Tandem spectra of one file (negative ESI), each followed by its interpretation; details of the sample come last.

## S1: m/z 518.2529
strong (>30%): 152.9956 [C3H6O5P-]
medium (5-30%): 431.2211 [C21H36O7P- (C3H5NO2 lost)]
weak (<5%): 153.3832 171.0052
What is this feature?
Lipid LPS 18:3 (C24H42NO9P, [M-H]-); chains and positions are not fixed. tR 408 s. CE 30.

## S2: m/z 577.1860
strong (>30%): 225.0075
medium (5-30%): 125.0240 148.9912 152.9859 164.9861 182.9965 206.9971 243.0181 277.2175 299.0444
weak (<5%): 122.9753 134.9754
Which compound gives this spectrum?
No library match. Ranked ion formulas (unconfirmed): C27H33N2O10S-, score 0.09. The spectrum may be mixed. tR 408 s. CE 30.

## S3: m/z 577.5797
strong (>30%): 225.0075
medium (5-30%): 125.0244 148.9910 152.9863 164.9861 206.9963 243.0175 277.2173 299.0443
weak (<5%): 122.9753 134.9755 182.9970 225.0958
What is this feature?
Reads as multiply charged ion. This ion alone may not settle the call. The spectrum may be mixed. tR 411 s. CE 30.

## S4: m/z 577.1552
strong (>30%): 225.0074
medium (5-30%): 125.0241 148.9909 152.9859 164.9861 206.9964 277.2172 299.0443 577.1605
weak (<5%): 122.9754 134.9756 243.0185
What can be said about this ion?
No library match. Ranked ion formulas (unconfirmed): C31H29O9S-, score 0.53. If right, neutral C31H30O9S, [M-H]-. If C31H29O9S-: main product ions: 299.0443 C9H15O9S-, 243.0185 C6H11O8S-, 225.0074 C6H9O7S-, 206.9964 C6H7O6S-, 164.9861 C4H5O5S-, 152.9859 C3H5O5S-, 148.9909 C4H5O4S-, 125.0241 C6H5O3-. The spectrum may be mixed. tR 413 s. CE 30.

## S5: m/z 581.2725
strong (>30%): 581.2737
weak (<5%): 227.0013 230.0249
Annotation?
Tentative composition C26H46O12P-. This scan alone may not settle the call. The spectrum may be mixed. tR 416 s. CE 30.

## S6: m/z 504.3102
strong (>30%): 279.2337 [C18H31O2-]
medium (5-30%): 224.0696 [C7H15NO5P-]
What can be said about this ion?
C25H47NO7P-; most likely C25H48NO7P as [M-H]-. No structure assigned. Class: Glycerophospholipids. tR 420 s. CE 30.
Ranked candidates for C25H48NO7P [M-H]-: CCCCCC=CCC=CCCCCCCCC(=O)OC(CO)COP(=O)(O)OCCN(C)C (0.15); CCCCCC=CCC=CCCCCCCCC(=O)OCC(O)COP(=O)(O)OCCN(C)C (in silico) (0.14); other (0.71)

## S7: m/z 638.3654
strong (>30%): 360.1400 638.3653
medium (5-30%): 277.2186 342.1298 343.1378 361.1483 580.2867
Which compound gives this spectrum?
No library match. Ranked ion formulas (unconfirmed): C30H57NO11P-, score 0.21. tR 437 s. CE 30.

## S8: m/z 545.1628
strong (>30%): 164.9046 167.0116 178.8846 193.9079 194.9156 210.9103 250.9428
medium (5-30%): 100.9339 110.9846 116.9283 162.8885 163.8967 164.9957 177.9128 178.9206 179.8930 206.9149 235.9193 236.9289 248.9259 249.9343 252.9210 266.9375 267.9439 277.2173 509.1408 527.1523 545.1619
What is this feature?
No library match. No confident formula. Losses from the precursor: H2O to 527.1523, 2 H2O to 509.1408. tR 451 s. CE 30.

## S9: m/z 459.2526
strong (>30%): 277.2170 [C18H29O2-]
weak (<5%): 277.3377
What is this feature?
C23H40O7P-; most likely C23H41O7P as [M-H]-. No structure assigned. This scan alone may not settle the call. tR 457 s. CE 30.
Ranked candidates for C23H41O7P [M-H]-: CCCCCC=CCC=CCC=CCCCCC(=O)OCC(O)COP(=O)(O)OCC (0.26); CCC=CCC=CCC=CCCCCCCCC(=O)OCC(O)COP(=O)(O)OCC (0.14); other (0.60)

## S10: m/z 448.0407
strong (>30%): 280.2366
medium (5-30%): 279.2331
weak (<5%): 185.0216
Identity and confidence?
Reads as multiply charged ion. This ion alone may not settle the call. The spectrum may be mixed. tR 475 s. CE 30.

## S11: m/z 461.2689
strong (>30%): 279.2336 [C18H31O2-]
weak (<5%): 199.0377 261.2210
Identity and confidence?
C23H42O7P-; most likely C23H43O7P as [M-H]-. No structure assigned. Class: Glycerophospholipids. tR 484 s. CE 30.
Ranked candidates for C23H43O7P [M-H]-: CCCCCC=CCC=CCCCCCCCC(=O)OCC(O)COP(=O)(O)OCC (0.50); CCCCCC=CCC=CCCCCCCCC(=O)OC(CO)COP(=O)(O)OCC (in silico) (0.04); other (0.46)

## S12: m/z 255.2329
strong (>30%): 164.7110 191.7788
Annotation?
The ion is C16H31O2-. May be an in-source fragment. Some main peaks are unassigned, so the spectrum may be mixed. The spectrum may be mixed. tR 499 s. CE 30.

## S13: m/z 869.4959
strong (>30%): 255.2339 [C16H31O2-] 423.2527 869.4959 [precursor]
What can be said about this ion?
A weak lead: PI 34:2, C43H79O13P, [M+Cl]-. This ion alone may not settle the call. tR 513 s. CE 30.

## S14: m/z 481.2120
strong (>30%): 255.2331 [C16H31O2-]
medium (5-30%): 152.9933 167.0116 245.0424
Annotation?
Tentative composition C22H39ClO7P-. This ion alone may not settle the call. tR 514 s. CE 30.

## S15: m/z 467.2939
strong (>30%): 431.3171 [C27H43O4- (HCl lost)]
medium (5-30%): 117.0352 [C8H5O-] 135.0460
Best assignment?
C27H44ClO4-; most likely C27H44O4 as [M+Cl]-. No structure assigned. This ion alone may not settle the call. tR 541 s. CE 30.

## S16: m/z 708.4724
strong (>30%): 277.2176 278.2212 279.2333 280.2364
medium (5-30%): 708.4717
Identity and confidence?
Likely CCC=CCC=CCC=CCCCCCCCC(=O)OC(COC(=O)CCCCCCCC=CCC=CCCCCC)COP(=O)(O)OC or a close isomer (C40H69O8P, [M-H]-). Class: Glycerophospholipids. What was isolated is the M+1 isotope of that ion. tR 545 s. CE 30.

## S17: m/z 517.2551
strong (>30%): 281.2488 [C18H33O2-]
medium (5-30%): 167.0116 349.2706 [C20H38NaO3-]
weak (<5%): 201.5938
Best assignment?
C23H43NaO9P-; most likely C22H43O7P as [M-H+HCOONa]-. No structure assigned. This ion alone may not settle the call. tR 546 s. CE 30.

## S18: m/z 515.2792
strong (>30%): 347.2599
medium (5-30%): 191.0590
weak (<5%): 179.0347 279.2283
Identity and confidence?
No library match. Ranked ion formulas (unconfirmed): C28H39N2O7-, score 0.08. tR 547 s. CE 30.

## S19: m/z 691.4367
strong (>30%): 277.2176 [C18H29O2-] 413.2114 [C21H34O6P-]
medium (5-30%): 152.9964 [C3H6O5P-]
Identity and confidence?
The ion is C39H64O8P-. Class: Glycerophospholipids. tR 548 s. CE 30.

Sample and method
Source: Ipomoea batatas
Instrument: Shimadzu LCMS-9030
Study design: Leaf metabolite profiles of four sweet potato cultivars grown in a randomized block trial in South Africa were compared by untargeted LC-MS. The aim was to find biochemical differences between cultivars.
This injection: method: reversed-phase C18, negative mode, Shimadzu LCMS-9030 qTOF; extract: 80% methanol; material: leaves; strain: Bellevue; chromatography: Reversed phase; Shim pack Velox C18 (100 x 2.1 mm, 2.7 um)
Data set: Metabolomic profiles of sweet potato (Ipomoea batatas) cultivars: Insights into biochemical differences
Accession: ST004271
